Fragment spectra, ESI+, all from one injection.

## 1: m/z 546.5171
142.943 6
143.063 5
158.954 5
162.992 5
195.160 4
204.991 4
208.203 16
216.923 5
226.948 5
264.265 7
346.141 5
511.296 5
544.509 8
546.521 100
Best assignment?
Tentative composition C36H68NO2+. A better scan would help confirm this. Retention time: 604 s.

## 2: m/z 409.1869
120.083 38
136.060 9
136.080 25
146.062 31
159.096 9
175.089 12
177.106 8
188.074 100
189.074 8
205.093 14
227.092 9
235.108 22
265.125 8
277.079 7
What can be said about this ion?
Tentative composition C22H25N4O4+. Much of the strong signal is not assigned to this ion. Retention time: 64 s.

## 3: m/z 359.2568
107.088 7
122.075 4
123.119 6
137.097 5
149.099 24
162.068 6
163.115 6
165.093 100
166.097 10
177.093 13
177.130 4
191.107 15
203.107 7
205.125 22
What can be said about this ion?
Tentative composition C23H35O3+. Estimated probability 0.54. Retention time: 376 s.
Peaks: 205.125 = C13H17O2+ | 203.107 = C13H15O2+ | 191.107 = C12H15O2+ | 177.130 = C12H17O+ | 177.093 = C11H13O2+ | 165.093 = C10H13O2+ | 137.097 = C9H13O+ | 123.119 = C9H15+
Chance of each structure for C23H34O3 [M+H]+: Cc1c(C)c2c(c(C)c1O)CCC(C)(C1CC(C(C)(C)C)CCC1=O)O2, p=0.15 | CCCC(C)CCCC1(C)CCc2c(C)c(OC=C=O)c(C)c(C)c2O1, p=0.03 | none of these, p=0.82

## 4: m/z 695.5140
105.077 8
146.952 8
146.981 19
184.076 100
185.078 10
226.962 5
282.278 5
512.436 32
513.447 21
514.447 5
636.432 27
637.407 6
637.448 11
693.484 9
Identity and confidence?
Tentative composition C37H73N2NaO6P+. Likely class: Sphingolipids. A better scan would help confirm this. Estimated probability 0.88. Retention time: 467 s.
Peaks: 636.432 = C34H64NNaO6P+ | 282.278 = C18H36NO+

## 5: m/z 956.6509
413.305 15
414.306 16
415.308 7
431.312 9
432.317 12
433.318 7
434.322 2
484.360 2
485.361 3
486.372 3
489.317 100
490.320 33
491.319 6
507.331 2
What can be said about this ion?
Tentative composition C54H92NaO12+. What was isolated is the M+1 isotope of that ion. Estimated probability 0.59. Retention time: 305 s.

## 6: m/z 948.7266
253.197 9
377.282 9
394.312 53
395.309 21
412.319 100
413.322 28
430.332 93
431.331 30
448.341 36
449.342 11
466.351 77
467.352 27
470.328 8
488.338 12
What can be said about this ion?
Tentative composition C54H98N3O10+. Another ion of the same compound would help confirm this. Estimated probability 0.68. Retention time: 279 s.
Peaks: 253.197 = C19H25+

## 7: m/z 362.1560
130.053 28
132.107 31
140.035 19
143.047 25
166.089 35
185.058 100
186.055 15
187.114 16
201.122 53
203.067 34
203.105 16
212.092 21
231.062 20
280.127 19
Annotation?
Unassigned. Retention time: 48 s.

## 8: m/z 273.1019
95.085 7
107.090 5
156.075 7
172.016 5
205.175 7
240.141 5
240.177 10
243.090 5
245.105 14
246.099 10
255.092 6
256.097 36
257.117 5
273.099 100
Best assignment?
Losses from the precursor: H2O to 255.092. Tentative formulas, best first: C18H13N2O+ (score 0.62, explains 41%). If right, neutral C18H12N2O, [M+H]+. Under C18H13N2O+: main product ions: 255.092 C18H11N2+, 245.105 C17H13N2+, 243.090 C17H11N2+. Retention time: 228 s.

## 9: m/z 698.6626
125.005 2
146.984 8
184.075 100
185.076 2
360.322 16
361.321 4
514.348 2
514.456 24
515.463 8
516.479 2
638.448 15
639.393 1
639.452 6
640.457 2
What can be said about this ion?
Tentative formulas, best first: C43H88NO5+ (score 0.47, explains 59%). Retention time: 496 s.

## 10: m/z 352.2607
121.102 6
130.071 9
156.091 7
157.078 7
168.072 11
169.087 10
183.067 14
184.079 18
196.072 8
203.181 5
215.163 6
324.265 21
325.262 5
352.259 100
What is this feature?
Losses from the precursor: CO to 324.265. Retention time: 462 s.

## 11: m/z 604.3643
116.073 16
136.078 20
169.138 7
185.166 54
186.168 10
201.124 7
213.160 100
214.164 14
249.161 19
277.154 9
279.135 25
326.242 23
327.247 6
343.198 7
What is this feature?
Likely formula C31H49N5O7 ([M+H]+, ion C31H50N5O7+). Likely class: Polypeptides. Estimated probability 0.89. Retention time: 216 s.
Peaks: 343.198 = C15H27N4O5+ | 279.135 = C14H19N2O4+ | 249.161 = C14H21N2O2+ | 213.160 = C11H21N2O2+ | 201.124 = C9H17N2O3+ | 185.166 = C10H21N2O+

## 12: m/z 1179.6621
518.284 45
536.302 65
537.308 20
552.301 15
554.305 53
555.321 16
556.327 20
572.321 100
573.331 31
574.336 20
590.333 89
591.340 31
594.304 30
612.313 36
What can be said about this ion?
Tentative composition C58H103N2O18S2+. Another ion of the same compound would help confirm this. Much of the strong signal is not assigned to this ion. Retention time: 241 s.

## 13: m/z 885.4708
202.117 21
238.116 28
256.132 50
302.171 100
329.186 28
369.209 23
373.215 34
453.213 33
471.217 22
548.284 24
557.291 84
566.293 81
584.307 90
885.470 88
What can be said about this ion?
Not annotated. Retention time: 172 s.

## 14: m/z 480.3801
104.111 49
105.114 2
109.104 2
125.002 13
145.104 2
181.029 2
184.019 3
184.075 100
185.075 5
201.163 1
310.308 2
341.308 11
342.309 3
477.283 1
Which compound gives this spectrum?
[M+H]+ of C25H54NO5P; a weak lead is 2-hydroxyicosyl 2-(trimethylazaniumyl)ethyl phosphate, CCCCCCCCCCCCCCCCCCC(O)COP(=O)([O-])OCC[N+](C)(C)C or something close to it. Estimated probability 0.50. Retention time: 390 s.
Peaks: 125.002 = C2H6O4P+
Chance of each structure: 2-hydroxyicosyl 2-(trimethylazaniumyl)ethyl phosphate, CCCCCCCCCCCCCCCCCCC(O)COP(=O)([O-])OCC[N+](C)(C)C as [M+H]+, p=0.38 | CCCCCCCCCCCCCCCCOCC(CP(=O)(O)OCC[N+](C)(C)C)OC as [M+H]+, p=0.06 | CCCCCCCCCCCCCCCCCC(CO)COP(=O)(O)OCC[N+](C)(C)C as [M+H]+, p=0.05 | CC(C)CCCCCCCCCCCCCCC(CO)COP(=O)(O)OCC[N+](C)(C)C as [M+H]+, p=0.03 | CCCCCCCCCCCCCCCCCC(COP(=O)([O-])OCC[N+](C)(C)C)OC as [M+H]+ (in silico), p=0.03 | none of these, p=0.45

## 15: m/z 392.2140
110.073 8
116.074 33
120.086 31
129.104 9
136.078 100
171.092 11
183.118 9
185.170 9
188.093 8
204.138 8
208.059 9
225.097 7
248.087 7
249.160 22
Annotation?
Likely formula C20H29N3O5 ([M+H]+, ion C20H30N3O5+). A better scan would help confirm this. Estimated probability 0.71. Retention time: 152 s.
Peaks: 249.160 = C14H21N2O2+ | 208.059 = C10H10NO4+ | 204.138 = C13H18NO+ | 188.093 = C8H14NO4+ | 183.118 = C14H15+ | 171.092 = C11H11N2+ | 136.078 = C8H10NO+ | 129.104 = C6H13N2O+ | 110.073 = C5H8N3+
Chance of each structure for C20H29N3O5 [M+H]+: Tyr-Ile-Pro, CCC(C)C(NC(=O)C(N)Cc1ccc(O)cc1)C(=O)N1CCCC1C(=O)O, p=0.11 | Leu-Tyr-Pro, CC(C)CC(N)C(=O)NC(Cc1ccc(O)cc1)C(=O)N1CCCC1C(=O)O, p=0.11 | Tyr-Leu-Pro, CC(C)CC(NC(=O)C(N)Cc1ccc(O)cc1)C(=O)N1CCCC1C(=O)O, p=0.10 | Ile-Tyr-Pro, CCC(C)C(N)C(=O)NC(Cc1ccc(O)cc1)C(=O)N1CCCC1C(=O)O, p=0.07 | none of these, p=0.61

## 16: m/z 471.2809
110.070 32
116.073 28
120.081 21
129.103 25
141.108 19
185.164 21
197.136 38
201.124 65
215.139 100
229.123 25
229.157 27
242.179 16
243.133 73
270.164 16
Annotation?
Tentative composition C22H39N4O7+. Estimated probability 0.52. Retention time: 206 s.
Peaks: 270.164 = C9H24N3O6+ | 229.123 = C15H17O2+ | 215.139 = C10H19N2O3+ | 201.124 = C9H17N2O3+ | 185.164 = C10H21N2O+ | 129.103 = C6H13N2O+ | 120.081 = C8H10N+ | 116.073 = C5H10NO2+ | 110.070 = C5H8N3+

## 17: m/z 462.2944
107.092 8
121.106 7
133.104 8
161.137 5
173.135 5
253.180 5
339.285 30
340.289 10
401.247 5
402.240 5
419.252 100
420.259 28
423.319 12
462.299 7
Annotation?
Tentative composition C23H45NO6P+. Another ion of the same compound would help confirm this. Retention time: 358 s.

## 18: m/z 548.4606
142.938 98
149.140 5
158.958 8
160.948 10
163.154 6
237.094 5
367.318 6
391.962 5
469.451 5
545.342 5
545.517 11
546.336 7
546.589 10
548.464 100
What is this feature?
By mass alone: 163.154 C6H19N4O+, 149.140 C5H17N4O+. Retention time: 518 s.

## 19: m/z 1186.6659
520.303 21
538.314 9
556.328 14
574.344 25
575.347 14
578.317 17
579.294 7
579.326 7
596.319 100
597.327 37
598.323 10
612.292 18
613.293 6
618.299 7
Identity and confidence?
Tentative composition C60H100NO22+. Another ion of the same compound would help confirm this. Much of the strong signal is not assigned to this ion. Retention time: 269 s.

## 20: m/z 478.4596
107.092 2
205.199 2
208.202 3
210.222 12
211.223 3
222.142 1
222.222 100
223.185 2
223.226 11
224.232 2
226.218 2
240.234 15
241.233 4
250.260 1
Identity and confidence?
Tentative composition C31H60NO2+. Another ion of the same compound would help confirm this. Estimated probability 0.60. Retention time: 522 s.
Peaks: 240.234 = C15H30NO+ | 222.222 = C15H28N+ | 210.222 = C14H28N+

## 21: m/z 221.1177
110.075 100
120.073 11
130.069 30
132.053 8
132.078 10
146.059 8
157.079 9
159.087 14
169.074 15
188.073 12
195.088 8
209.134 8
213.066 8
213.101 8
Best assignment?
Tentative formulas, best first: C13H17O3+ (score 0.12, explains 27%). Retention time: 204 s.

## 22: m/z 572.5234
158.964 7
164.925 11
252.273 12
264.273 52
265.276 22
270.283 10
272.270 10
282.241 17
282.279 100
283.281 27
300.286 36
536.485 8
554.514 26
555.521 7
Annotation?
Tentatively the lipid Cer 34:0;O4 (C34H69NO5, [M+H]+). Estimated probability 0.59. Retention time: 525 s.
Peaks: 554.514 = C34H68NO4+ | 282.279 = C18H36NO+ | 282.241 = C17H32NO2+

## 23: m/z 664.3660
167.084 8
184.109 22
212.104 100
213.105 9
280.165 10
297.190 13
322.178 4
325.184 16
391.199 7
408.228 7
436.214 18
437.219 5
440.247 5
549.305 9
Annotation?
Tentative composition C34H51N5NaO7+. Another ion of the same compound would help confirm this. Estimated probability 0.75. Retention time: 221 s.

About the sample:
Source given for the study: animalia
Instrument: maXis
Preparation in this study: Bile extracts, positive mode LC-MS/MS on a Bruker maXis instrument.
Method: positive mode LC-MS/MS, maXis
Material: bile
Data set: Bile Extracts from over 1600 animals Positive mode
